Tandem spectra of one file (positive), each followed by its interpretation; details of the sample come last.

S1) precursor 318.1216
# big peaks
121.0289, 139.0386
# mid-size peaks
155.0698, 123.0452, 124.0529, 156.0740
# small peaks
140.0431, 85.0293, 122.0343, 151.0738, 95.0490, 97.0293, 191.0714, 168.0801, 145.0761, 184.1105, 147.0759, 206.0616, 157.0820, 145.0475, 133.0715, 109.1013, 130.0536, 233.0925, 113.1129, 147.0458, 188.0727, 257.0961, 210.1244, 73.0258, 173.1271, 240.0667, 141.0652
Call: Low-mass fragments fit 145.0761 C9H9N2+, 95.0490 C6H7O+. Retention 95 s.

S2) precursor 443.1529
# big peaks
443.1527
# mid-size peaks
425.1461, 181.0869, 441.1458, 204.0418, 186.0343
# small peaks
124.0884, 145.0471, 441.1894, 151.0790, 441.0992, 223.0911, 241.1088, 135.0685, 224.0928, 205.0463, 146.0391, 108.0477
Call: Ion formula C18H28NaO11+; adduct and structure open. This ion alone may not settle the call. Retention 126 s.

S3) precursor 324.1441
# big peaks
128.0709 [C6H10NO2+], 100.0763 [C5H10NO+]
# mid-size peaks
280.1643, 136.0615 [C4H10NO4+], 129.0739, 85.0283 [C4H5O2+]
# small peaks
127.0385 [C6H7O3+], 97.0282 [C5H5O2+], 178.0852, 202.0899, 101.0786, 219.0175, 190.0840, 69.0350, 177.0594, 176.0671, 262.1518, 146.0636, 231.0449, 234.1065, 110.9757, 84.0794, 87.0462, 223.1144
Call: Ion formula probably C16H22NO6+. Retention 132 s.

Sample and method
Source given for the study: Rhinoceros
Mass spectrometer: maXis
Preparation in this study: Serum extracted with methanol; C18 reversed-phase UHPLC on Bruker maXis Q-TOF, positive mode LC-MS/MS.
Title: SD Zoo - Rhino serum - 2020
Keywords: Rhino, serum metabolome
MassIVE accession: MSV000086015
